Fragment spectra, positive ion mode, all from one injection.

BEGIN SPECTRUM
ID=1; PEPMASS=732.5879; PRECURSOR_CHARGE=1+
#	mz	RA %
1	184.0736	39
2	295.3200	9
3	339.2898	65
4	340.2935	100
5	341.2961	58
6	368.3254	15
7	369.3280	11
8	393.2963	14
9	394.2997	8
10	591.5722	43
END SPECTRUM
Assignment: Ion formula probably C41H83NO7P+. Retention time: 1394 s.

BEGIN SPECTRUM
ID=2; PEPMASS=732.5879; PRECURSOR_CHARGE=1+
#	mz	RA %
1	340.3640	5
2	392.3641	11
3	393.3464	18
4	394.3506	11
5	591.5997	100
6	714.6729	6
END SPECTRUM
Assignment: Ion formula probably C41H83NO7P+. Class: Glycerophospholipids. A better scan would help confirm this. Retention time: 1395 s.

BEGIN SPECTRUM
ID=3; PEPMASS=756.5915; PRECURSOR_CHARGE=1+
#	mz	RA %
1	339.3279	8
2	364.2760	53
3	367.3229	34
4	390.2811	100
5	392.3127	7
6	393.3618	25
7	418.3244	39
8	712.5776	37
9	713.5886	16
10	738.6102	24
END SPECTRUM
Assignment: Ion formula probably C43H83NO7P+. A better scan would help confirm this. Retention time: 1395 s.
Peaks: 713.5886 = C42H82O6P+; 390.2811 = C27H36NO+; 367.3229 = C26H41N+•

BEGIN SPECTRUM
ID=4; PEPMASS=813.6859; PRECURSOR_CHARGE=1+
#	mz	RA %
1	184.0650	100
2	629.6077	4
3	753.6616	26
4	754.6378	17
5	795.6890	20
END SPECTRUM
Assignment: Likely the lipid SM 42:2;O2 (C47H93N2O6P, [M+H]+). Retention time: 1400 s.

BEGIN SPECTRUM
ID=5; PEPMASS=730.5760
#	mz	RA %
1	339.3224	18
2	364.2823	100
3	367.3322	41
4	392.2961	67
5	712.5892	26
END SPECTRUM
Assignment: Ion formula C41H81NO7P+; adduct and structure open. A better scan would help confirm this. Retention time: 1401 s.

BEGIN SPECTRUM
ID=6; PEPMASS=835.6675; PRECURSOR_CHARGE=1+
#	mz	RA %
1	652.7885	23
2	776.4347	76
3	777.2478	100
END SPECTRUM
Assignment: Ion formula C47H93N2NaO6P+; adduct and structure open. A better scan would help confirm this. Much of the strong signal is not assigned to this ion. Retention time: 1401 s.

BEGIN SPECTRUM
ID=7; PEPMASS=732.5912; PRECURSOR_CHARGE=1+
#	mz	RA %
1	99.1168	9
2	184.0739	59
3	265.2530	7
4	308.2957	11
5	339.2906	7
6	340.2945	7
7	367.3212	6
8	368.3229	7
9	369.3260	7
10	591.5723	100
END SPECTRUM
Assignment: Ion formula probably C41H83NO7P+. Class: Glycerophospholipids. Retention time: 1403 s.
Peaks: 591.5723 = C39H75O3+; 367.3212 = C23H43O3+; 339.2906 = C21H39O3+; 308.2957 = C20H38NO+; 265.2530 = C18H33O+; 184.0739 = C5H15NO4P+; 99.1168 = C7H15+

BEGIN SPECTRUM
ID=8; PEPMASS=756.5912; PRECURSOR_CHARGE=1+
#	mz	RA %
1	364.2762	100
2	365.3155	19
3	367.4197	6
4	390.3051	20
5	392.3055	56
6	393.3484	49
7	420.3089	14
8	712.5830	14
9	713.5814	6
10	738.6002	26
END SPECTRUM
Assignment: Ion formula probably C43H83NO7P+. Retention time: 1404 s.

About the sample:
Organism or sample type: Homo sapiens
Mass spectrometer: LTQ Orbitrap Velos
Preparation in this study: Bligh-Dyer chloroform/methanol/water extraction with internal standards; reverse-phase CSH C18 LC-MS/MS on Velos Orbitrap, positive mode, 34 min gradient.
This injection: strain: HEK293T; treatment: viral protein orf9b plasmid; material: cells; time: 48 h
Study: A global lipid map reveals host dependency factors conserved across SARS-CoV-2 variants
